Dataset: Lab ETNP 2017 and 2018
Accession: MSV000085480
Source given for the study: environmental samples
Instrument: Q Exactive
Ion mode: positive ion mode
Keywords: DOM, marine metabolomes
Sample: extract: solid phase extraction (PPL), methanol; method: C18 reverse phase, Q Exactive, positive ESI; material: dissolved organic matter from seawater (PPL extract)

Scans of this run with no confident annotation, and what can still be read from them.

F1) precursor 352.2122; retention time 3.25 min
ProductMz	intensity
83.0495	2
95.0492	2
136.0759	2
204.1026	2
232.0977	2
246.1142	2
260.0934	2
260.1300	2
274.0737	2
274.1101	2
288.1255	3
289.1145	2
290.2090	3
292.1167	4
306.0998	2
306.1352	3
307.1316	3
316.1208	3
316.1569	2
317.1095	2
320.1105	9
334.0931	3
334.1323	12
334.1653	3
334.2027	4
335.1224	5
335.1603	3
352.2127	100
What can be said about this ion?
Ion formula probably C19H30NO5+. This ion alone may not settle the call.

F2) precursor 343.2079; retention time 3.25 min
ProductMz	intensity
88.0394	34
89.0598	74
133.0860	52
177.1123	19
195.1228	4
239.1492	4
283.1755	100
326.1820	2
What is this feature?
[M+NH4]+ of C13H27NO8; best candidate, uncertain: NC(=O)OCCOCCOCCOCCOCCOCCO. Likely class: Carboxylic acids and derivatives.
Annotated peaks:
- 283.1755: C12H27O7+ (CH4N2O lost)
- 195.1228: C8H19O5+ (C5H12N2O3 lost)
- 177.1123: C8H17O4+ (C5H14N2O4 lost)
- 133.0860: C6H13O3+
- 89.0598: C4H9O2+
- 88.0394: C3H6NO2+
Possible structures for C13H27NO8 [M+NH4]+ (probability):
- NC(=O)OCCOCCOCCOCCOCCOCCO: 0.62
- none of these: 0.38

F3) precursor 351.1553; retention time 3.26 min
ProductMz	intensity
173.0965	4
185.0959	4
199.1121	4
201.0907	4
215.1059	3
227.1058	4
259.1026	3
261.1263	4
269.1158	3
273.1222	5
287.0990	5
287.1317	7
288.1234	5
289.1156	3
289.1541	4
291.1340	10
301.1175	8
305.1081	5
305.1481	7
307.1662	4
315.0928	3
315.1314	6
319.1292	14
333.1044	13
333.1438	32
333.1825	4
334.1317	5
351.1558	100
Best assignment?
Ion formula probably C17H23N2O6+.

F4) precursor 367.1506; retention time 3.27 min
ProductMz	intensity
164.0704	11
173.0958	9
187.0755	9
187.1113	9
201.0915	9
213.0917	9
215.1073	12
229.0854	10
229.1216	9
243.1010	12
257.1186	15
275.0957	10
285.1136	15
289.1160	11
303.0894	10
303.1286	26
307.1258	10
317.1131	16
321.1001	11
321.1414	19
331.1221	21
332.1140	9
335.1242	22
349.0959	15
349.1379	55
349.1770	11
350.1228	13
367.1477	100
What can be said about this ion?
Neutral losses: CH4O to 335.1242, H2O + NH3 to 332.1140, C8H13NO5 to 164.0704.

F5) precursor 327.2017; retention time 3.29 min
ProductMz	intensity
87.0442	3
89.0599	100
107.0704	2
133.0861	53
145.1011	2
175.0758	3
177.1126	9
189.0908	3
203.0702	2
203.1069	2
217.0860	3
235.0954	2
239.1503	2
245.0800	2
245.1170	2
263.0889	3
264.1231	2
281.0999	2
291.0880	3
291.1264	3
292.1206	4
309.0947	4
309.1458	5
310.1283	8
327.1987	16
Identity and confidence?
Likely heptaethylene glycol, OCCOCCOCCOCCOCCOCCOCCO or a close isomer (C14H30O8, [M+H]+).
Annotated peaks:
- 327.1987: C14H31O8+ precursor
- 177.1126: C8H17O4+ (C6H14O4 lost)
- 133.0861: C6H13O3+ (C8H18O5 lost)
- 89.0599: C4H9O2+
Possible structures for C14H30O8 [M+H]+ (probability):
- heptaethylene glycol, OCCOCCOCCOCCOCCOCCOCCO: 0.14
- none of these: 0.86

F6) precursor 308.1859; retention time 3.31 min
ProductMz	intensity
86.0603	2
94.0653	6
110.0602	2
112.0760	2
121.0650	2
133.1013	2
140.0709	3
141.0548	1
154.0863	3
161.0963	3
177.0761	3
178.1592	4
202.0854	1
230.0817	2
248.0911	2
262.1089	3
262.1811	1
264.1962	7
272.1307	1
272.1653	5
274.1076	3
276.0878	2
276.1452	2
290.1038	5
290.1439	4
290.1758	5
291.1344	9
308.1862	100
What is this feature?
The ion is C17H26NO4+. This scan alone may not settle the call.
Annotated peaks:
- 308.1862: C17H26NO4+ precursor
- 290.1758: C17H24NO3+ (H2O lost)
- 272.1653: C17H22NO2+ (2 H2O lost)
- 264.1962: C16H26NO2+ (CO2 lost)
- 262.1811: C16H24NO2+ (CH2O2 lost)
- 178.1592: C12H20N+ (C5H6O4 lost)
- 161.0963: C11H13O+ (C6H13NO3 lost)
- 154.0863: C8H12NO2+ (C9H14O2 lost)
- 141.0548: C7H9O3+ (C10H17NO lost)
- 140.0709: C7H10NO2+ (C10H16O2 lost)
- 133.1013: C10H13+ (C7H13NO4 lost)
- 121.0650: C8H9O+ (C9H17NO3 lost)
- 112.0760: C6H10NO+ (C11H16O3 lost)
- 110.0602: C6H8NO+ (C11H18O3 lost)
- 94.0653: C6H8N+
- 86.0603: C4H8NO+

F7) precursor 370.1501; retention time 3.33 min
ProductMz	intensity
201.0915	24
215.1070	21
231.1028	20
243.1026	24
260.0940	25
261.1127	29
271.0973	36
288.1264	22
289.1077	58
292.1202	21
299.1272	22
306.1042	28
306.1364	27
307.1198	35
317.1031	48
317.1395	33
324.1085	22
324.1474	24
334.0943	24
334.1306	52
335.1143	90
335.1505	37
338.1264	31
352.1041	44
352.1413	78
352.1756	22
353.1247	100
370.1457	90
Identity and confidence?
Neutral losses: NH3 to 353.1247, H2O + NH3 to 335.1143, C2H6O to 324.1085.

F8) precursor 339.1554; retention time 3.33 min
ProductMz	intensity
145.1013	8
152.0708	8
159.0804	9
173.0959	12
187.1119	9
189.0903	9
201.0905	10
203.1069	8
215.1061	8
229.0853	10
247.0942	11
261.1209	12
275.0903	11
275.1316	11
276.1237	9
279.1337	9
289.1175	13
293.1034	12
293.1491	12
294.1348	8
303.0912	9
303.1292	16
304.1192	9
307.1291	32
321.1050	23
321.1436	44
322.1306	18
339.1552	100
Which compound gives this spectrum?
The ion is C16H23N2O6+.
Annotated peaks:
- 339.1552: C16H23N2O6+ precursor
- 307.1291: C15H19N2O5+ (CH4O lost)
- 304.1192: C16H18NO5+ (H2O + NH3 lost)
- 294.1348: C15H20NO5+ (CH3NO lost)
- 293.1491: C15H21N2O4+ (CH2O2 lost)
- 279.1337: C14H19N2O4+ (C2H4O2 lost)
- 276.1237: C15H18NO4+ (CH5NO2 lost)
- 229.0853: C14H13O3+ (C2H10N2O3 lost)
- 215.1061: C14H15O2+ (C2H8N2O4 lost)
- 203.1069: C13H15O2+ (C3H8N2O4 lost)
- 201.0905: C13H13O2+ (C3H10N2O4 lost)
- 189.0903: C12H13O2+ (C4H10N2O4 lost)
- 187.1119: C13H15O+ (C3H8N2O5 lost)
- 173.0959: C12H13O+ (C4H10N2O5 lost)
- 159.0804: C11H11O+ (C5H12N2O5 lost)
- 152.0708: C8H10NO2+ (C8H13NO4 lost)
- 145.1013: C11H13+ (C5H10N2O6 lost)
Possible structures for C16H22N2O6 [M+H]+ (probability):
- Pyriferine b, C=C1CCC(OC)C(=O)C1=C(O)C1(C)NC(=O)CCC(N)C(=O)O1: 0.13
- none of these: 0.87

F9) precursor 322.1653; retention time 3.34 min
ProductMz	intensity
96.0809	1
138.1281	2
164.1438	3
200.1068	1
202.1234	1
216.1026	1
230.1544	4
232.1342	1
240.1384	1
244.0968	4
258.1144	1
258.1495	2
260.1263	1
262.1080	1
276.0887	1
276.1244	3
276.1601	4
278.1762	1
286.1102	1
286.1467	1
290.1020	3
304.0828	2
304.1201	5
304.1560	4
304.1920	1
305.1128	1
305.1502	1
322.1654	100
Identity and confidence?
C17H24NO5+; most likely C17H23NO5 as [M+H]+. No structure assigned.
Annotated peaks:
- 322.1654: C17H24NO5+ precursor
- 278.1762: C16H24NO3+ (CO2 lost)
- 276.1601: C16H22NO3+ (CH2O2 lost)
- 262.1080: C14H16NO4+ (C3H8O lost)
- 258.1495: C16H20NO2+ (CH2O2 + H2O lost)
- 244.0968: C14H14NO3+ (C3H10O2 lost)
- 240.1384: C16H18NO+ (CH6O4 lost)
- 232.1342: C14H18NO2+ (C3H6O3 lost)
- 230.1544: C15H20NO+ (C2H4O4 lost)
- 216.1026: C13H14NO2+ (C4H10O3 lost)
- 202.1234: C13H16NO+ (C4H8O4 lost)
- 200.1068: C13H14NO+ (C4H10O4 lost)
- 164.1438: C11H18N+ (C6H6O5 lost)
- 138.1281: C9H16N+ (C8H8O5 lost)
- 96.0809: C6H10N+

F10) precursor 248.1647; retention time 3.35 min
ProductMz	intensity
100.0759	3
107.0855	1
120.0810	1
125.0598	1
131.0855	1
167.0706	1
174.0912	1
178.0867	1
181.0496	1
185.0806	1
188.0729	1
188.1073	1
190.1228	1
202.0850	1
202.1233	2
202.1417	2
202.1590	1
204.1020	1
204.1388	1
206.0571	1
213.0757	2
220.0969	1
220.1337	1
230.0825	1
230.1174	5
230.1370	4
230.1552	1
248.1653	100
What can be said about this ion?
Ion formula probably C15H22NO2+.

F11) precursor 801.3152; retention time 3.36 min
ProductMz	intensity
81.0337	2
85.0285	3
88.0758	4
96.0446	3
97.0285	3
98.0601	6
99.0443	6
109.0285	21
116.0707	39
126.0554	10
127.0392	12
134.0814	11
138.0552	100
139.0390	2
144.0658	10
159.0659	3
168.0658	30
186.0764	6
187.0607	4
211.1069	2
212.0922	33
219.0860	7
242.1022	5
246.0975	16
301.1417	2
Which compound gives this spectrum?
Ion formula probably C32H53N2O21+.
Annotated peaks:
- 246.0975: C10H16NO6+
- 242.1022: C11H16NO5+
- 219.0860: C9H15O6+
- 212.0922: C10H14NO4+
- 186.0764: C8H12NO4+
- 168.0658: C8H10NO3+
- 144.0658: C6H10NO3+
- 138.0552: C7H8NO2+
- 134.0814: C5H12NO3+
- 127.0392: C6H7O3+
- 126.0554: C6H8NO2+
- 116.0707: C5H10NO2+
- 109.0285: C6H5O2+
- 99.0443: C5H7O2+
- 98.0601: C5H8NO+

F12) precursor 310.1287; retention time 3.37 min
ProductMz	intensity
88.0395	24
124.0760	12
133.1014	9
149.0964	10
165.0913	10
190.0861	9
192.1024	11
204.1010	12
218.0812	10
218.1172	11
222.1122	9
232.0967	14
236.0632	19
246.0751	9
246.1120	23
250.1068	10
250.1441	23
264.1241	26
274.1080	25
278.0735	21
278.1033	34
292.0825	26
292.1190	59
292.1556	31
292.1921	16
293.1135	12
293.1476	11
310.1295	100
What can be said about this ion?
C15H20NO6+; most likely C15H19NO6 as [M+H]+. No structure assigned.
Annotated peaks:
- 310.1295: C15H20NO6+ precursor
- 292.1190: C15H18NO5+ (H2O lost)
- 278.1033: C14H16NO5+ (CH4O lost)
- 274.1080: C15H16NO4+ (2 H2O lost)
- 264.1241: C14H18NO4+ (CH2O2 lost)
- 250.1068: C13H16NO4+ (C2H4O2 lost)
- 246.1120: C14H16NO3+ (CH2O2 + H2O lost)
- 232.0967: C13H14NO3+ (C2H6O3 lost)
- 222.1122: C12H16NO3+ (C3H4O3 lost)
- 218.1172: C13H16NO2+ (C2H4O4 lost)
- 218.0812: C12H12NO3+ (C3H8O3 lost)
- 192.1024: C11H14NO2+ (C4H6O4 lost)
- 190.0861: C11H12NO2+ (C4H8O4 lost)
- 165.0913: C10H13O2+ (C5H7NO4 lost)
- 149.0964: C10H13O+ (C5H7NO5 lost)
- 133.1014: C10H13+ (C5H7NO6 lost)
- 124.0760: C7H10NO+ (C8H10O5 lost)
- 88.0395: C3H6NO2+

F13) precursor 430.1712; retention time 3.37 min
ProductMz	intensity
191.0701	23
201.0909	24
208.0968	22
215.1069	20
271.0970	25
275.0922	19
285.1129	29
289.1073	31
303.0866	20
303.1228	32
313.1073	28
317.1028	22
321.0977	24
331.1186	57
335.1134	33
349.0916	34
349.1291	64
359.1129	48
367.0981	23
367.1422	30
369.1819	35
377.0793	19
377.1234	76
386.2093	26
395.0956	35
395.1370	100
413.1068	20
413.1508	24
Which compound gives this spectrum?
The ion is C19H28NO10+.
Annotated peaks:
- 377.1234: C19H21O8+ (2 H2O + NH3 lost)
- 359.1129: C19H19O7+ (H9NO3 lost)
- 349.1291: C18H21O7+ (CH7NO3 lost)
- 349.0916: C17H17O8+ (C2H11NO2 lost)
- 335.1134: C17H19O7+ (C2H9NO3 lost)
- 331.1186: C18H19O6+ (CH9NO4 lost)
- 321.0977: C16H17O7+ (C3H11NO3 lost)
- 317.1028: C17H17O6+ (C2H11NO4 lost)
- 313.1073: C18H17O5+ (CH11NO5 lost)
- 303.1228: C17H19O5+ (C2H9NO5 lost)
- 303.0866: C16H15O6+ (C3H13NO4 lost)
- 289.1073: C16H17O5+ (C3H11NO5 lost)
- 285.1129: C17H17O4+ (C2H11NO6 lost)
- 271.0970: C16H15O4+ (C3H13NO6 lost)
- 215.1069: C14H15O2+
- 208.0968: C11H14NO3+
- 201.0909: C13H13O2+
- 191.0701: C11H11O3+

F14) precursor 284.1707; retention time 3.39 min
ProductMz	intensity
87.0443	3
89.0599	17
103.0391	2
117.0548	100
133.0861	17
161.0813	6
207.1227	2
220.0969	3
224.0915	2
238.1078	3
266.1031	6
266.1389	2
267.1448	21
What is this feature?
[M+NH4]+ of C11H22O7; best candidate, uncertain: COC(=O)COCCOCCOCCOCCO. Likely class: Carboxylic acids and derivatives.
Annotated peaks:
- 267.1448: C11H23O7+ (NH3 lost)
- 133.0861: C6H13O3+ (C5H13NO4 lost)
- 117.0548: C5H9O3+ (C6H17NO4 lost)
- 89.0599: C4H9O2+ (C7H17NO5 lost)
Possible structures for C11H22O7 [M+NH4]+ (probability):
- COC(=O)COCCOCCOCCOCCO: 0.68
- none of these: 0.32

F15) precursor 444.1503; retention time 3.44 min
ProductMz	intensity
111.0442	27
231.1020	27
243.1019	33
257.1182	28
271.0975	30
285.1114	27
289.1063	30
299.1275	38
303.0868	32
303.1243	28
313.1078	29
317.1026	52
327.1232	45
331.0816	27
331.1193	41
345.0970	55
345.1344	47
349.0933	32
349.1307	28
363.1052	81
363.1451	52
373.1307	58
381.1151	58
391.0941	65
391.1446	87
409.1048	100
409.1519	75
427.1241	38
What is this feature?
The ion is C19H26NO11+.
